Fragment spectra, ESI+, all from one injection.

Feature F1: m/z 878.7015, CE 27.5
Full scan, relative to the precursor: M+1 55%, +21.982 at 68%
61.933, 4;
75.945, 4;
86.097, 6 (C5H12N+);
91.949, 9;
146.984, 10;
149.842, 6;
175.207, 5;
184.074, 100 (C5H15NO4P+);
370.385, 5;
616.844, 5;
779.629, 6
-> Likely formula C52H96NO7P ([M+H]+, ion C52H97NO7P+). This scan alone may not settle the call. Confidence 0.75. tR 15.8 min.

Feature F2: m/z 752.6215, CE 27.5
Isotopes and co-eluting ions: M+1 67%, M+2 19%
90.916, 19;
91.948, 41;
91.954, 59;
107.050, 36 (C7H7O+);
138.839, 21;
149.060, 100 (C9H9O2+);
205.123, 84 (C13H17O2+);
219.175, 93 (C15H23O+);
297.112, 33 (C18H17O4+);
507.549, 25 (C35H71O+)
-> Tentative composition C48H82NO5+. This scan alone may not settle the call. Confidence 0.75. tR 15.8 min.

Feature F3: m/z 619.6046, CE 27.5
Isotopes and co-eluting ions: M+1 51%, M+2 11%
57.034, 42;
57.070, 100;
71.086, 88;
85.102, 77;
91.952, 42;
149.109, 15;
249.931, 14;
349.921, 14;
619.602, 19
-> Tentative formulas, best first: C41H79O3+ (66% of fragment height). The first would be C41H78O3 as [M+H]+. Assuming C41H79O3+: assigned ions: 85.102 C6H13+, 71.086 C5H11+, 57.070 C4H9+, 57.034 C3H5O+. tR 15.8 min.

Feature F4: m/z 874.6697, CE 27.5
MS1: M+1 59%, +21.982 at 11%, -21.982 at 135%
86.097, 11 (C5H12N+);
90.101, 4;
91.950, 18;
146.983, 7;
158.864, 5;
184.074, 100 (C5H15NO4P+);
208.874, 5;
274.210, 5;
380.275, 6
-> Probably PC O-44:7, C52H92NO7P, as [M+H]+. This scan alone may not settle the call. Confidence 0.84. tR 15.9 min.

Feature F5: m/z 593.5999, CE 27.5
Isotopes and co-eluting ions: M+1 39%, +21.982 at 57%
71.086, 5 (C5H11+);
91.951, 15;
225.110, 6;
242.135, 3;
308.732, 4;
309.328, 29 (C20H41N2+);
310.311, 100 (C20H40NO+);
327.338, 27 (C20H43N2O+);
593.595, 4 (C38H77N2O2+ (precursor))
-> [M+H]+ of C38H76N2O2; probably CCCCCCCCCCCCCCCCCC(=O)NCCNC(=O)CCCCCCCCCCCCCCCCC or a near isomer. Likely class: Fatty Acyls. Confidence 0.74. tR 15.8 min.
Structure candidates for C38H76N2O2 [M+H]+, most likely first: CCCCCCCCCCCCCCCCCC(=O)NCCNC(=O)CCCCCCCCCCCCCCCCC (74%); none of these (26%)

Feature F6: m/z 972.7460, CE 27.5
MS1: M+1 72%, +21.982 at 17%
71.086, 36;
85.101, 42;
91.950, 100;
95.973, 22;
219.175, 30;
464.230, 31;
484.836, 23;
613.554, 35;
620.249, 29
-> Small ions: 85.101 C6H13+, 71.086 C5H11+. tR 15.9 min.

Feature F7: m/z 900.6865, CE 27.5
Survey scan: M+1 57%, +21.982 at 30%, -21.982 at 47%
78.040, 6;
83.998, 6;
86.097, 7 (C5H12N+);
88.949, 6;
91.952, 29;
106.906, 6;
138.950, 6;
156.891, 7;
163.197, 6;
181.207, 7;
184.074, 100 (C5H15NO4P+);
189.834, 7;
228.755, 7;
598.563, 8;
693.257, 9
-> Likely formula C54H94NO7P ([M+H]+, ion C54H95NO7P+). This scan alone may not settle the call. Confidence 0.78. tR 15.6 min.

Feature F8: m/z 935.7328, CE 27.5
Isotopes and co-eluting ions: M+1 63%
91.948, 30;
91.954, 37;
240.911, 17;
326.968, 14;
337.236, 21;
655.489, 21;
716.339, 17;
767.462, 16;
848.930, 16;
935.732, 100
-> Tentative composition C57H100NaO8+. This scan alone may not settle the call. Much of the strong signal is not assigned to this ion. tR 15.9 min.

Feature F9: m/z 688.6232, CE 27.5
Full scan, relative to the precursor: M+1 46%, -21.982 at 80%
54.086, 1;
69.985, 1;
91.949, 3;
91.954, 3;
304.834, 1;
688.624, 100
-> Composition C42H83NNaO4+; not identified further. Another ion of the same compound would help confirm this. tR 15.7 min.

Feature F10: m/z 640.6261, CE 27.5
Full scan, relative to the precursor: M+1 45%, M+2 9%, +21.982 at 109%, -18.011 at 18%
56.050, 4;
57.070, 6 (C4H9+);
60.045, 100 (C2H6NO+);
71.086, 5 (C5H11+);
74.061, 3;
81.070, 6 (C6H9+);
83.086, 5 (C6H11+);
85.102, 4 (C6H13+);
90.055, 4;
90.915, 2;
91.951, 10;
95.086, 9 (C7H11+);
97.102, 6 (C7H13+);
109.102, 4;
111.117, 3;
123.118, 3;
252.270, 5 (C17H34N+);
262.947, 2;
264.269, 47 (C18H34N+);
265.253, 19 (C18H33O+);
282.280, 73 (C18H36NO+);
300.291, 71 (C18H38NO2+);
318.301, 23 (C18H40NO3+);
340.359, 22 (C22H46NO+);
411.310, 3;
413.852, 3;
604.606, 16 (C40H78NO2+ (2 H2O lost));
622.616, 62 (C40H80NO3+ (H2O lost))
-> A weak lead: Cer 40:0;O3, C40H81NO4, [M+H]+. Confidence 0.61. tR 15.9 min.

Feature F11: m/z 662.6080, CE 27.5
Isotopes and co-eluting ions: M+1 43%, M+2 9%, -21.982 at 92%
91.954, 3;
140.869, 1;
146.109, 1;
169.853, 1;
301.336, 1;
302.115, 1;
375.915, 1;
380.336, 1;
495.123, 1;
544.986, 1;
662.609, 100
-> Composition C40H81NNaO4+; not identified further. Another ion of the same compound would help confirm this. tR 15.9 min.

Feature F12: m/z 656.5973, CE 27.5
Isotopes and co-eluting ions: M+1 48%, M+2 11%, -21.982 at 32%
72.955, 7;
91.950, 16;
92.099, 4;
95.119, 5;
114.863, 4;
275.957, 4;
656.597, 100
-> Reads as inorganic or metal-containing ion. Confidence 0.65. tR 15.8 min.

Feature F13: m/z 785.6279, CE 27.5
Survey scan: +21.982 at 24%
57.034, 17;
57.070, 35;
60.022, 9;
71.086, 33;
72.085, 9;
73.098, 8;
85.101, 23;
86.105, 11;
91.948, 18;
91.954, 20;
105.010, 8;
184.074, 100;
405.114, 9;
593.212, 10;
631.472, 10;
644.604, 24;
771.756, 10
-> Small ions: 85.101 C6H13+, 71.086 C5H11+, 57.070 C4H9+, 57.034 C3H5O+. tR 15.8 min.

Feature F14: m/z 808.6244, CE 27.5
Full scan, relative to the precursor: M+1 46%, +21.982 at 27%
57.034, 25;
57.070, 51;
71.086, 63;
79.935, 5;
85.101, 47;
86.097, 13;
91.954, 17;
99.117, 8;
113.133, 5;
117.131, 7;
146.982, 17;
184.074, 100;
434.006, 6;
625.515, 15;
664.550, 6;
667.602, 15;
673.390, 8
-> Small ions: 113.133 C8H17+, 99.117 C7H15+, 86.097 C5H12N+, 85.101 C6H13+, 71.086 C5H11+, 57.070 C4H9+, 57.034 C3H5O+. tR 15.7 min.

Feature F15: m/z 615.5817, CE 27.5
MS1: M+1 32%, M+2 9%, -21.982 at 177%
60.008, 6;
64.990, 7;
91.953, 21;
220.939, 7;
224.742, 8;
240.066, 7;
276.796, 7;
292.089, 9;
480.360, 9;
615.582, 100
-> Composition C38H76N2NaO2+; not identified further. Another ion of the same compound would help confirm this. tR 15.8 min.

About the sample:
MS platform: Thermo Q Exactive Orbitrap
Run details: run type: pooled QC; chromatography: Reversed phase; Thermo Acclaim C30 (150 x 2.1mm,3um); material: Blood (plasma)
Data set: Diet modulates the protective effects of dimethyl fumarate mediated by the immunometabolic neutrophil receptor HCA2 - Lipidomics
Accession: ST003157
